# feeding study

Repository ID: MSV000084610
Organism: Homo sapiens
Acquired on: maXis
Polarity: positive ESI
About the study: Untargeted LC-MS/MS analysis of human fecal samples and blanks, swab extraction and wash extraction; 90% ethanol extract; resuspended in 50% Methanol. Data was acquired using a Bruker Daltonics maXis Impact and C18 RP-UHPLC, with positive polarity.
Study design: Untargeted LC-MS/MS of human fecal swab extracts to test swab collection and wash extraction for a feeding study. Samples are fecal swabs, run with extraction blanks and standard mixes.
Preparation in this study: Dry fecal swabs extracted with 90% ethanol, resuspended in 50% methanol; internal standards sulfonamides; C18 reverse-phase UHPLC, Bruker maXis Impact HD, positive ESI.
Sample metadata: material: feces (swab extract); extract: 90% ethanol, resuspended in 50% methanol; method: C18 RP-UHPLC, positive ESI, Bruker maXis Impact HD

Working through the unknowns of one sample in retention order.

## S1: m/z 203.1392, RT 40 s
dominant: 86.0964 [C5H12N+]
intermediate: 79.0549 [C6H7+] 94.0410 95.0463 123.0800 [C8H11O+ (loss of CH8N2O2)] 130.0539 132.1021 [C6H14NO2+ (loss of C3H5NO)] 153.1027 [C8H13N2O+ (loss of CH6O2)]
minor: 84.0811 [C5H10N+] 88.0388 [C3H6NO2+] 121.0668 125.0045 125.0211 126.0132 140.0631 154.1049 156.1363 158.1194
Result: C9H19N2O3+; most likely C9H18N2O3 as [M+H]+. No structure assigned. Estimated probability 0.81.
Possible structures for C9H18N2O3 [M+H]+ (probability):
  Ala-Ile, CCC(C)C(NC(=O)C(C)N)C(=O)O: 0.05
  Leu-ala, CC(C)CC(N)C(=O)NC(C)C(=O)O: 0.05
  H-Beta-Ala-Leu-OH, CC(C)CC(NC(=O)CCN)C(=O)O: 0.04
  not listed: 0.86

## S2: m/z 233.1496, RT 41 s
dominant: 74.0602 [C3H8NO+] 86.0960 [C5H12N+]
intermediate: 84.0799 [C5H10N+] 125.0059 132.1006 [C6H14NO2+] 137.0717 [C7H9N2O+ (loss of C3H12O3)] 187.1442 [C9H19N2O2+ (loss of CH2O2)]
minor: 84.0429 [C4H6NO+] 87.0994 91.0535 [C7H7+] 94.0384 103.0528 [C8H7+] 110.0709 126.0917 [C7H12NO+] 128.0058 142.1216 [C8H16NO+ (loss of C2H5NO3)] 186.1127 [C9H16NO3+ (loss of CH5NO)] 191.1188
Result: Tentatively Threonylleucine, CC(C)CC(NC(=O)C(N)C(C)O)C(=O)O or a related isomer (C10H20N2O4, [M+H]+). Estimated probability 0.61.
Possible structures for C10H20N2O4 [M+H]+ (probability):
  Threonylleucine, CC(C)CC(NC(=O)C(N)C(C)O)C(=O)O: 0.48
  Thr-Ile, CCC(C)C(NC(=O)C(N)C(C)O)C(=O)O: 0.07
  not listed: 0.45

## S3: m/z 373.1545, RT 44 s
dominant: 125.0052 176.0488 249.1238 [C13H17N2O3+] 265.1006
intermediate: 130.0564 138.0901 143.1171 [C7H15N2O+] 170.0510 171.0560 [C10H7N2O+] 188.0612 234.0536 236.1159 270.0903 282.1038 315.1471
minor: 191.1172 193.0979 224.0953
Result: Best ion formula, uncertain: C14H26N2NaO8+. This ion alone may not settle the call. Estimated probability 0.69.

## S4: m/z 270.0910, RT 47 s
dominant: 125.0054 [C6H5OS+]
intermediate: 81.0330 [C5H5O+] 95.0497 [C6H7O+] 97.0753 [C5H9N2+] 98.0835 102.0370 [C4H8NS+] 107.0490 [C7H7O+] 130.0567 135.0919 [C8H11N2+] 148.0759 [C9H10NO+] 149.0721 [C8H9N2O+] 163.0877 [C9H11N2O+] 165.1016 [C9H13N2O+] 177.1015 [C10H13N2O+ (loss of CH3NO2S)] 181.0798 [C9H13N2S+ (loss of C2H3NO3)] 191.1185 [C11H15N2O+ (loss of HNO2S)]
minor: 121.0747 [C7H9N2+] 133.0533
Result: Best ion formula, uncertain: C11H16N3O3S+. Estimated probability 0.69.

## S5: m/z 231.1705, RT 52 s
dominant: 86.0962 [C5H12N+] 116.0703 [C5H10NO2+]
intermediate: 69.0699 [C5H9+] 70.0644 [C4H8N+]
minor: 72.0813 80.0475 87.0985 93.0703 94.0415 95.0835 103.0520 111.0773 117.0729 118.0638 125.0051 131.0608 132.0570 135.0713
Result: Tentatively H-Ile-Val-OH, CCC(C)C(N)C(=O)NC(C(=O)O)C(C)C or a related isomer (C11H22N2O3, [M+H]+). Estimated probability 0.58.
Possible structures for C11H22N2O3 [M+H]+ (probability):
  H-Ile-Val-OH, CCC(C)C(N)C(=O)NC(C(=O)O)C(C)C: 0.11
  Leucylvaline, CC(C)CC(N)C(=O)NC(C(=O)O)C(C)C: 0.09
  not listed: 0.80

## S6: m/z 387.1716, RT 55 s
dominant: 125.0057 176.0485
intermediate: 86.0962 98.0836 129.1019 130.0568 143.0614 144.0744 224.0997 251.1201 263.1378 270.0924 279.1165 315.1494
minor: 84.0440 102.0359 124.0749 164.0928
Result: Fragments with one fitting formula: 86.0962 C5H12N+. No formula scored well. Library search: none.

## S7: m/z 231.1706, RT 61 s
dominant: 72.0806 [C4H10N+] 86.0963 [C5H12N+] 116.0707 [C5H10NO2+]
intermediate: 70.0654 [C4H8N+] 166.0450
minor: 69.0703 87.0981 94.0423 95.0488 117.0722 125.0052 126.0916 [C7H12NO+] 130.0262 132.1027 [C6H14NO2+ (loss of C5H9NO)] 148.0339 164.0500 172.0723 190.0807
Result: Tentatively H-Ile-Val-OH, CCC(C)C(N)C(=O)NC(C(=O)O)C(C)C or a related isomer (C11H22N2O3, [M+H]+). Class: Carboxylic acids and derivatives. Estimated probability 0.57.
Possible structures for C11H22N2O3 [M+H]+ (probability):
  H-Ile-Val-OH, CCC(C)C(N)C(=O)NC(C(=O)O)C(C)C: 0.11
  Leucylvaline, CC(C)CC(N)C(=O)NC(C(=O)O)C(C)C: 0.09
  not listed: 0.80

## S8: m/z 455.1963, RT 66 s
dominant: 145.0427 [C5H9N2OS+]
intermediate: 113.0708 [C5H9N2O+] 124.0755 [C7H10NO+] 125.0061 126.0918 [C7H12NO+] 135.0909 [C8H11N2+] 138.0922 [C8H12NO+] 153.0351 167.0625 [C8H11N2S+] 170.0629 [C8H12NOS+] 193.0939 [C5H13N4O4+] 210.1053 [C10H16N3S+] 239.0848 254.0957 [C11H16N3O2S+] 284.1439 348.1410
minor: 154.0855 [C8H12NO2+] 211.0913
Result: Best ion formula, uncertain: C20H31N4O6S+. Estimated probability 0.68.

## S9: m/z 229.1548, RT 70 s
dominant: 70.0649 [C4H8N+] 86.0964 [C5H12N+] 94.0410 116.0706 [C5H10NO2+]
intermediate: 108.0681 117.0480 120.0447 [C7H6NO+] 123.0798 [C8H11O+] 125.0051 126.0122 131.0561 167.0634
minor: 72.0811 [C4H10N+] 95.0486 [C6H7O+] 110.0682 145.0418 150.1026 153.0465
Result: Tentatively H-Ile-Pro-OH, CCC(C)C(N)C(=O)N1CCCC1C(=O)O or a related isomer (C11H20N2O3, [M+H]+). Class: Carboxylic acids and derivatives. Estimated probability 0.55.
Possible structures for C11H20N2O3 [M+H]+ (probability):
  Leucylproline, CC(C)CC(N)C(=O)N1CCCC1C(=O)O: 0.15
  H-Ile-Pro-OH, CCC(C)C(N)C(=O)N1CCCC1C(=O)O: 0.06
  not listed: 0.79

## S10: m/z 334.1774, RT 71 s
dominant: 158.0598 [C10H8NO+] 175.0867 [C10H11N2O+]
intermediate: 86.0960 [C5H12N+] 130.0647 [C9H8N+] 130.0871 [C6H12NO2+] 157.0761 [C10H9N2+] 187.1073 [C8H15N2O3+] 203.0822 [C11H11N2O2+] 221.0935
minor: 102.0548 [C4H8NO2+] 128.0692 [C6H10NO2+] 132.0430 [C8H6NO+] 142.0861 [C7H12NO2+] 148.0754 [C9H10NO+] 155.0806 [C7H11N2O2+] 159.0890 176.0921 204.0646 [C11H10NO3+]
Result: C17H24N3O4+; most likely C17H23N3O4 as [M+H]+. No structure assigned. Class: Carboxylic acids and derivatives. Estimated probability 0.77.
Possible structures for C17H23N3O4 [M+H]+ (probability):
  CC(C)CC(NC(=O)C(N)CC1C(=O)Nc2ccccc21)C(=O)O: 0.11
  CC(C)CC(N)C(=O)NC(CC1C(=O)Nc2ccccc21)C(=O)O (in silico): 0.04
  not listed: 0.85

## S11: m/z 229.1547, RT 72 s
dominant: 86.0964 [C5H12N+] 116.0705 [C5H10NO2+]
intermediate: 70.0648 [C4H8N+] 94.0406 95.0482 [C6H7O+] 117.0472 125.0042 126.0123 131.0579
minor: 81.0331 [C5H5O+] 110.0696 117.0732 123.0794 [C8H11O+] 135.0919 [C8H11N2+ (loss of C3H10O3)] 153.0497 155.0676 167.0615 181.0796
Result: C11H21N2O3+; most likely C11H20N2O3 as [M+H]+. No structure assigned. Class: Carboxylic acids and derivatives. Estimated probability 0.84.
Possible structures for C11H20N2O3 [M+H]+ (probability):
  Leucylproline, CC(C)CC(N)C(=O)N1CCCC1C(=O)O: 0.15
  H-Ile-Pro-OH, CCC(C)C(N)C(=O)N1CCCC1C(=O)O: 0.13
  not listed: 0.72

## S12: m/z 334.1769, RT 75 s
dominant: 158.0596 [C10H8NO+] 175.0857 [C10H11N2O+]
intermediate: 86.0973 [C5H12N+] 102.0553 [C4H8NO2+] 120.0808 [C8H10N+] 130.0645 [C9H8N+] 130.0871 [C6H12NO2+] 132.0430 [C8H6NO+] 176.0881 221.0924 [C11H13N2O3+] 222.0947
minor: 110.0681 123.0802 [C8H11O+] 146.0631 157.0761 [C10H9N2+] 197.1265 [C10H17N2O2+] 203.0827 [C11H11N2O2+] 204.0627 [C11H10NO3+]
Result: C17H24N3O4+; most likely C17H23N3O4 as [M+H]+. No structure assigned. Class: Carboxylic acids and derivatives. Estimated probability 0.77.
Possible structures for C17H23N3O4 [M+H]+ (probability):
  CC(C)CC(NC(=O)C(N)CC1C(=O)Nc2ccccc21)C(=O)O: 0.11
  CC(C)CC(N)C(=O)NC(CC1C(=O)Nc2ccccc21)C(=O)O (in silico): 0.04
  not listed: 0.85

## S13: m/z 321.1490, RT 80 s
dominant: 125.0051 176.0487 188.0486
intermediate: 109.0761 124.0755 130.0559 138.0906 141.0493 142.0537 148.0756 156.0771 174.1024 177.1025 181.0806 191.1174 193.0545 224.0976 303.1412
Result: Tentative formulas, best first: C13H25N2O5S+ (95% of fragment height). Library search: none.

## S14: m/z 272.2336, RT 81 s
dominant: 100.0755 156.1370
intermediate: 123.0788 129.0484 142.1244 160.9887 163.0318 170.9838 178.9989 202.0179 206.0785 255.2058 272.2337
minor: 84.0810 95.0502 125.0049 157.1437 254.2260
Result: Losses from the precursor: NH3 to 255.2058. Fragments with one fitting formula: 84.0810 C5H10N+. No formula scored well. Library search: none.

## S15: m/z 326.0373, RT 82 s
dominant: 233.0366 246.0439 [C10H8N5OS+ (loss of CH4O2S)] 261.0319 279.9949 [C9H6N5O2S2+ (loss of C2H6O)] 308.0274 [C11H10N5O2S2+ (loss of H2O)]
intermediate: 110.0706 [C5H8N3+] 232.0283 [C9H6N5OS+ (loss of C2H6O2S)] 234.0444 [C9H8N5OS+ (loss of C2H4O2S)] 247.0472 252.0002 [C8H6N5OS2+ (loss of C3H6O2)] 260.0234 [C10H6N5O2S+ (loss of CH6OS)] 262.0342 264.0028 [C9H6N5OS2+ (loss of C2H6O2)] 265.0055 279.0260 280.9987 295.0196 326.0381 [precursor]
Result: [M+H]+ of C11H11N5O3S2, probably Urothion, CSc1c(C(O)CO)sc2nc3nc(N)[nH]c(=O)c3nc12. Estimated probability 0.77.
Possible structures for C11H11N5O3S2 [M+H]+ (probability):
  Urothion, CSc1c(C(O)CO)sc2nc3nc(N)[nH]c(=O)c3nc12: 0.77
  not listed: 0.23

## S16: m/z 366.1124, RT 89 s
dominant: 176.0707 [C10H10NO2+] 246.0997 307.0757 [C14H15N2O4S+ (loss of C2H5NO)]
intermediate: 120.0793 [C8H10N+] 123.0815 [C8H11O+] 171.0720 193.0913 202.0737 203.0802 [C11H11N2O2+] 204.0636 204.0851 235.0521 245.0906 [C13H13N2O3+] 261.1100 [C15H17O4+]
minor: 136.0764 [C8H10NO+] 185.0342 208.0385 308.0786
Result: Best ion formula, uncertain: C16H20N3O5S+. This scan alone may not settle the call. Estimated probability 0.80.
Possible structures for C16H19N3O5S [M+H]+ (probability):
  cefroxadine, COC1=C(C(=O)O)N2C(=O)C(NC(=O)C(N)C3=CCC=CC3)C2SC1: 0.20
  not listed: 0.80

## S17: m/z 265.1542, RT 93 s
dominant: 120.0803 [C8H10N+]
intermediate: 103.0540 [C8H7+]
minor: 84.0814 91.0530 93.0694 104.0557 110.0694 118.0643 119.0733 121.0851 123.0803 130.0663 163.1013 169.0920 184.1150 202.1223 220.1331 [C13H18NO2+ (loss of CH3NO)] 221.1310
Result: Likely Phenylalanylvaline, CC(C)C(NC(=O)C(N)Cc1ccccc1)C(=O)O or a close isomer (C14H20N2O3, [M+H]+). Class: Carboxylic acids and derivatives. Estimated probability 0.76.
Possible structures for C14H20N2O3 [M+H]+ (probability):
  Phenylalanylvaline, CC(C)C(NC(=O)C(N)Cc1ccccc1)C(=O)O: 0.76
  not listed: 0.24

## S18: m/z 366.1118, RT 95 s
dominant: 176.0703 [C10H10NO2+] 307.0734 [C14H15N2O4S+ (loss of C2H5NO)]
intermediate: 120.0794 [C8H10N+] 177.0722 203.0804 [C11H11N2O2+] 204.0886 235.0533 [C11H11N2O2S+] 246.0998
minor: 80.0485 [C5H6N+] 123.0844 136.0751 [C8H10NO+] 156.0744 171.0561 [C10H7N2O+] 187.0477 204.0653 [C11H10NO3+] 245.0882 261.1103 [C15H17O4+] 277.0669
Result: Best ion formula, uncertain: C16H20N3O5S+. Estimated probability 0.85.
Possible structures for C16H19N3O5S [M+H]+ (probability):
  cefroxadine, COC1=C(C(=O)O)N2C(=O)C(NC(=O)C(N)C3=CCC=CC3)C2SC1: 0.27
  not listed: 0.73

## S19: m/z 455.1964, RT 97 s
dominant: 125.0050 [C6H5OS+] 145.0428 [C5H9N2OS+] 254.0961 [C11H16N3O2S+]
intermediate: 124.0759 [C7H10NO+] 135.0918 [C8H11N2+] 138.0915 [C8H12NO+] 153.0369 [C8H9OS+] 167.0643 170.0627 [C8H12NOS+] 176.0477 210.1060 239.0829 256.1469 284.1418 315.1491 348.1361 [C17H22N3O3S+]
minor: 113.0702 [C5H9N2O+] 267.1201
Result: Best ion formula, uncertain: C20H31N4O6S+. Estimated probability 0.68.

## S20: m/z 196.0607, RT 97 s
dominant: 108.0443 [C6H6NO+ (loss of C3H4O3)] 136.0385 [C7H6NO2+ (loss of C2H4O2)]
intermediate: 80.0501 [C5H6N+] 107.0490 [C7H7O+ (loss of C2H3NO3)] 135.0421 [C8H7O2+ (loss of CH3NO2)] 178.0500 [C9H8NO3+ (loss of H2O)]
minor: 83.9413 98.9756 110.0587 [C6H8NO+ (loss of C3H2O3)] 116.9759 123.0794 137.0441 137.0975 138.0584 165.0685
Result: [M+H]+ of C9H9NO4, probably N-Acetyl Mesalazine, CC(=O)Nc1ccc(O)c(C(=O)O)c1. Class: Benzene and substituted derivatives. Estimated probability 0.82.
Possible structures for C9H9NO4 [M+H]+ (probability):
  N-Acetyl Mesalazine, CC(=O)Nc1ccc(O)c(C(=O)O)c1: 0.82
  not listed: 0.18

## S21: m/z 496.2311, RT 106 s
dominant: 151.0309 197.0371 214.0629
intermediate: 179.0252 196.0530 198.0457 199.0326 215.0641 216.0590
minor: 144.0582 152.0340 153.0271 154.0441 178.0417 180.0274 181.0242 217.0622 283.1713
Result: Tentative formulas, best first: C21H39NO10P+ (98% of fragment height). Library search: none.

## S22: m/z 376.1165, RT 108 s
dominant: 151.0312 [C9H8Cl+] 153.0275 208.0532 [C11H11ClNO+] 340.0946 [C16H19ClNO5+ (loss of 2 H2O)] 358.1048 [C16H21ClNO6+ (loss of H2O)]
intermediate: 144.0575 [C7H11ClN+] 179.0251 [C10H8ClO+] 181.0223 196.0521 [C10H11ClNO+] 198.0475 199.0329 [C13H8Cl+] 210.0502 [C7H13ClNO4+] 214.0638 [C10H13ClNO2+] 216.0595 [C13H11ClN+] 238.0635 [C12H13ClNO2+] 292.0754 [C15H15ClNO3+ (loss of CH8O4)] 304.0738 [C16H15ClNO3+ (loss of H8O4)] 360.1023
Result: C16H23ClNO7+; most likely C16H22ClNO7 as [M+H]+. No structure assigned. Estimated probability 0.88.

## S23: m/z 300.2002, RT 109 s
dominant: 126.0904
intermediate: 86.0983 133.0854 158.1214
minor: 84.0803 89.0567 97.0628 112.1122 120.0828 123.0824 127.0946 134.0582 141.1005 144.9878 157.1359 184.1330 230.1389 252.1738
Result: Fragments with one fitting formula: 112.1122 C7H14N+, 84.0803 C5H10N+. Tentative formulas, best first: C16H30NO2S+ (45% of fragment height). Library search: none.

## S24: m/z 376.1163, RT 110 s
dominant: 151.0312 [C9H8Cl+] 196.0527 [C10H11ClNO+] 208.0531 [C11H11ClNO+] 358.1049 [C16H21ClNO6+ (loss of H2O)] 360.1042
intermediate: 153.0283 179.0262 [C10H8ClO+] 181.0234 197.0335 198.0495 199.0363 210.0507 [C7H13ClNO4+] 216.0595 [C13H11ClN+] 226.0628 [C11H13ClNO2+] 238.0637 [C12H13ClNO2+] 304.0732 [C16H15ClNO3+ (loss of H8O4)] 340.0930 [C16H19ClNO5+ (loss of 2 H2O)] 359.1050
Result: C16H23ClNO7+; most likely C16H22ClNO7 as [M+H]+. No structure assigned. Estimated probability 0.88.

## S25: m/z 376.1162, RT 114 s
dominant: 151.0307 [C9H8Cl+] 208.0525 [C11H11ClNO+] 358.1053 [C16H21ClNO6+ (loss of H2O)]
intermediate: 97.0280 [C5H5O2+] 144.0585 [C7H11ClN+] 152.0331 153.0292 [C5H10ClO3+] 163.0302 [C10H8Cl+] 179.0248 [C10H8ClO+] 181.0228 196.0516 [C10H11ClNO+] 197.0387 210.0493 226.0631 [C11H13ClNO2+] 238.0625 [C12H13ClNO2+] 304.0746 [C16H15ClNO3+ (loss of H8O4)] 340.0937 [C16H19ClNO5+ (loss of 2 H2O)] 360.1020
Result: C16H23ClNO7+; most likely C16H22ClNO7 as [M+H]+. No structure assigned. Estimated probability 0.89.
